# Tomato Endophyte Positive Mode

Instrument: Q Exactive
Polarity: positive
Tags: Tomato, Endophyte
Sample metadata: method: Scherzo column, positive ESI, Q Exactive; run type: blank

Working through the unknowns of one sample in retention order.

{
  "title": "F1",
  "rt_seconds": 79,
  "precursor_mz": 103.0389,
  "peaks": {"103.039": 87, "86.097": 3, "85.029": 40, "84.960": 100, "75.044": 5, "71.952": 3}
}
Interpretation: Ion C4H7O3+, likely [M+H]+ of C4H6O3; structure open.

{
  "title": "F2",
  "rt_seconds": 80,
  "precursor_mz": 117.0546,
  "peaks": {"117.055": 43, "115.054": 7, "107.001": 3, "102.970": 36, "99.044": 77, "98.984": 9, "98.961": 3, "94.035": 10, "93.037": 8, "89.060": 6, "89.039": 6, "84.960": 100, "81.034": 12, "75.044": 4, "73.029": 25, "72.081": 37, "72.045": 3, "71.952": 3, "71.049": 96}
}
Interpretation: Ion formula C5H9O3+; adduct and structure open. This scan alone may not settle the call.
Peaks: 117.055 = precursor | 99.044 = C5H7O2+ loss of H2O | 89.060 = C4H9O2+ loss of CO | 81.034 = C5H5O+ loss of 2 H2O | 73.029 = C3H5O2+ loss of C2H4O | 71.049 = C4H7O+ loss of CH2O2

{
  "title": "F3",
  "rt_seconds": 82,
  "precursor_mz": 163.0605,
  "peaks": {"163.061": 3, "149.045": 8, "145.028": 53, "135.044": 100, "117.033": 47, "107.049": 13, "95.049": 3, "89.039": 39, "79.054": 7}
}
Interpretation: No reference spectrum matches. No formula scored well. Fragments with one fitting formula: 149.045 C5H9O5+.

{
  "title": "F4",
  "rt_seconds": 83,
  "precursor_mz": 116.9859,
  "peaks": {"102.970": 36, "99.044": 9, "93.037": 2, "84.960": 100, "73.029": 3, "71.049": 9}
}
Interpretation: Reads as calcium adduct ion (CaC2H5O3+).

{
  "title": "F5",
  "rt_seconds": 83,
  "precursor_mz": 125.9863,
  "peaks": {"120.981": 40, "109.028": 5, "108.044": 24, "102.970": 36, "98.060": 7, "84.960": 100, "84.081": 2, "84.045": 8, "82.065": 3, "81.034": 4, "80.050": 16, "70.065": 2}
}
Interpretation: Reads as calcium adduct ion (CaC3H4NO2+).

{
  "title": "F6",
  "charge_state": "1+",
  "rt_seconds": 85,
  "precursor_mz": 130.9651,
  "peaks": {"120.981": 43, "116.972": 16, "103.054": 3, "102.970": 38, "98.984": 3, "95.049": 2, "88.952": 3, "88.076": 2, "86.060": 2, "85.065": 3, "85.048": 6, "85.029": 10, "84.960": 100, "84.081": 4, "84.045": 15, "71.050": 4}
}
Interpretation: Likely inorganic or metal-containing ion.

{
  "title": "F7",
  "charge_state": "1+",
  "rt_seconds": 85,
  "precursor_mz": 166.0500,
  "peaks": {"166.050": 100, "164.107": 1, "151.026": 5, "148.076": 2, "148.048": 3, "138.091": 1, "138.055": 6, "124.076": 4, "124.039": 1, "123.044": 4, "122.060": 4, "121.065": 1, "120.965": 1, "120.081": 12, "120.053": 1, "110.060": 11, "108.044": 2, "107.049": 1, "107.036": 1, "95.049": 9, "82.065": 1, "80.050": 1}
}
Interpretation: Ion C8H8NO3+, likely [M+H]+ of C8H7NO3; structure open.
Peaks: 166.050 = precursor | 151.026 = C7H5NO3+• | 138.055 = C7H8NO2+ loss of CO | 124.039 = C6H6NO2+ loss of C2H2O | 123.044 = C7H7O2+ loss of HNCO | 122.060 = C7H8NO+ loss of CO2 | 110.060 = C6H8NO+ loss of C2O2 | 108.044 = C6H6NO+ loss of C2H2O2 | 107.049 = C7H7O+ loss of CHNO2 | 95.049 = C6H7O+ loss of C2HNO2 | 82.065 = C5H8N+ loss of C3O3 | 80.050 = C5H6N+ loss of C3H2O3
Candidates for C8H7NO3 [M+H]+, with the chance of each: Coixol, COc1ccc2nc(O)oc2c1, p=45% | 5-methoxy-3H-1,3-benzoxazol-2-one, COc1ccc2oc(=O)[nH]c2c1, p=11% | none of these, p=44%

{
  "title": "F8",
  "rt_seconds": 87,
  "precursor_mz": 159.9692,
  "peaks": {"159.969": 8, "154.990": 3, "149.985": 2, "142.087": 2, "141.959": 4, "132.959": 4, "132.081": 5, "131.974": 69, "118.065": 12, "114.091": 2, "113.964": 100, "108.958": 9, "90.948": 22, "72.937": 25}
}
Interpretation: Likely inorganic or metal-containing ion.

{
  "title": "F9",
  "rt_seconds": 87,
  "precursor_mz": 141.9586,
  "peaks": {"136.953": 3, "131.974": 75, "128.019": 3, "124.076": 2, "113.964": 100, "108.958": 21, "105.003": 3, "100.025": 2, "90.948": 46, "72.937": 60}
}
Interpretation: Likely inorganic or metal-containing ion.

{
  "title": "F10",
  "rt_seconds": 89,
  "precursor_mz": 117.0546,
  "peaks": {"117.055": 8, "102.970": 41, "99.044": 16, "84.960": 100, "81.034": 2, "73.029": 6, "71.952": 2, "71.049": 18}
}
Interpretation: Ion formula C5H9O3+; adduct and structure open. Much of the strong signal is not assigned to this ion.

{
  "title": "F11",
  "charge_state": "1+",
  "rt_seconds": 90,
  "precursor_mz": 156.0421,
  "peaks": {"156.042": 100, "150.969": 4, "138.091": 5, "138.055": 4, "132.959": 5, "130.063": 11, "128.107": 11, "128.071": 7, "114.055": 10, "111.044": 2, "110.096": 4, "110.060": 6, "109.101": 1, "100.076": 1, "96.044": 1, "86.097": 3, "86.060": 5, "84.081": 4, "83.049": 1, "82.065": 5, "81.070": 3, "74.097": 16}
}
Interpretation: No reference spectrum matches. No formula scored well. Fragments with one fitting formula: 111.044 C6H7O2+, 83.049 C5H7O+.

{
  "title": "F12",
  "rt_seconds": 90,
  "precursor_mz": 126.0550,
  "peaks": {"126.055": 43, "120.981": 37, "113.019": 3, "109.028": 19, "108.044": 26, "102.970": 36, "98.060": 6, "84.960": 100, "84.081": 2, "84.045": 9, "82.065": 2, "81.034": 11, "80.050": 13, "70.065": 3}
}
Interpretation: Ion C6H8NO2+, likely [M+H]+ of C6H7NO2; structure open. Much of the strong signal is not assigned to this ion.

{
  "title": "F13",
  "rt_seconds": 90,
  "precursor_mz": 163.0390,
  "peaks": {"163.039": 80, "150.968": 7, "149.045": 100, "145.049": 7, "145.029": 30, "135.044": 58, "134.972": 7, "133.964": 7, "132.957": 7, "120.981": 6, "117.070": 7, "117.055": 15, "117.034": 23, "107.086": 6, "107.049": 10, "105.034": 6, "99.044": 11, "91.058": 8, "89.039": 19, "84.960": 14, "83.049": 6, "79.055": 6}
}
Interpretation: Ion C9H7O3+, likely [M+H]+ of C9H6O3; structure open.

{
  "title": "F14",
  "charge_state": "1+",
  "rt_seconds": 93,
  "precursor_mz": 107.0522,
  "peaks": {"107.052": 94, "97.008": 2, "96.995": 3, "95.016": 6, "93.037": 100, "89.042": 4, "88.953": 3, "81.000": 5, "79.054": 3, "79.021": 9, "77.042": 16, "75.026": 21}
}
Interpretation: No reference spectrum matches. Formula candidates: C4H11OS+ (score 0.73, explains 67%). Top candidate: [M+H]+ of C4H10OS. Assuming C4H11OS+: peaks explained: 93.037 C3H9OS+, 79.021 C2H7OS+, 77.042 C3H9S+, 75.026 C3H7S+. Mass differences fit CH2O to 77.042, CH4O to 75.026.

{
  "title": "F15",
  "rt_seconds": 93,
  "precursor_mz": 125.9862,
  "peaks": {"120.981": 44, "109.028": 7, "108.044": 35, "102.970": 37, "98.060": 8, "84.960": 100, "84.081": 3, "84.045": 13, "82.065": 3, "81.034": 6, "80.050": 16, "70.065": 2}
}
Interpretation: Reads as calcium adduct ion (CaC3H4NO2+).

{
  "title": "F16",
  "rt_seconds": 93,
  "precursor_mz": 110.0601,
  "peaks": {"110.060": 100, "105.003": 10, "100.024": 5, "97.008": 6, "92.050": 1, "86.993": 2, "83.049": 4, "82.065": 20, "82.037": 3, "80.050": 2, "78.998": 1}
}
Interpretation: Ion formula C6H8NO+; adduct and structure open.

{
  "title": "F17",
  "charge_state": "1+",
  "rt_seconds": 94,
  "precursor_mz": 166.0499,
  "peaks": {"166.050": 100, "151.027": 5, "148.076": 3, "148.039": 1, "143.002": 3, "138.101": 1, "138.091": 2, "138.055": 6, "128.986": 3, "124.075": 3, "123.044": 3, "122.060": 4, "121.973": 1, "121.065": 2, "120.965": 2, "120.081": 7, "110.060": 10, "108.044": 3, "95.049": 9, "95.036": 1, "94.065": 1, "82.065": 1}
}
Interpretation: Ion C8H8NO3+, likely [M+H]+ of C8H7NO3; structure open.
Peaks: 166.050 = precursor | 151.027 = C7H5NO3+• | 148.039 = C8H6NO2+ loss of H2O | 138.055 = C7H8NO2+ loss of CO | 123.044 = C7H7O2+ loss of HNCO | 122.060 = C7H8NO+ loss of CO2 | 110.060 = C6H8NO+ loss of C2O2 | 108.044 = C6H6NO+ loss of C2H2O2 | 95.049 = C6H7O+ loss of C2HNO2 | 95.036 = C5H5NO+• | 94.065 = C6H8N+ loss of C2O3 | 82.065 = C5H8N+ loss of C3O3
Candidates for C8H7NO3 [M+H]+, with the chance of each: Coixol, COc1ccc2nc(O)oc2c1, p=44% | 5-methoxy-3H-1,3-benzoxazol-2-one, COc1ccc2oc(=O)[nH]c2c1, p=11% | none of these, p=45%

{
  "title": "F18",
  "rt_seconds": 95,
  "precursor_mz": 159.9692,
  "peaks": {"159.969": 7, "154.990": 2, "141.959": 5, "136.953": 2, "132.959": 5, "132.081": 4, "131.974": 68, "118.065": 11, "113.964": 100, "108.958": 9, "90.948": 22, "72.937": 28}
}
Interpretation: Likely inorganic or metal-containing ion.

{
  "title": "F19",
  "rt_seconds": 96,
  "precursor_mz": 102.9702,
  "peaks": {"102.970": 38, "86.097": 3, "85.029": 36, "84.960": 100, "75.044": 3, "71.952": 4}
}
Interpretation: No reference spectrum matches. No formula scored well. Mass differences fit H2O to 84.960.

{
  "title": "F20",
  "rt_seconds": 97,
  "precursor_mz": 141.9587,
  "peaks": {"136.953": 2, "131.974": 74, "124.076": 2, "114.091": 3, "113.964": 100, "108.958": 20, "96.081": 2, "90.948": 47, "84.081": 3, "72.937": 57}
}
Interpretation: Likely inorganic or metal-containing ion.

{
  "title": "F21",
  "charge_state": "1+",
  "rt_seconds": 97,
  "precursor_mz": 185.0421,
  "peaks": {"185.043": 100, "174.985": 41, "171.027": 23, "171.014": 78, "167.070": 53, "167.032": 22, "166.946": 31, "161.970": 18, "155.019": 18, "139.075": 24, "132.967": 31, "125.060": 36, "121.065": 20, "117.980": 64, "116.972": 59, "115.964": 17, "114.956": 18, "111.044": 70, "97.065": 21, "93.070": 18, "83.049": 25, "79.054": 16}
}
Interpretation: Tentative composition C6H10NaO5+. Much of the strong signal is not assigned to this ion.

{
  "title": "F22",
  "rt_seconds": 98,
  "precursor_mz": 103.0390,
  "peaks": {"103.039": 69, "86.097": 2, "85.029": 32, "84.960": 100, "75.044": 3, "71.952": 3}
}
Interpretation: Ion C4H7O3+, likely [M+H]+ of C4H6O3; structure open.
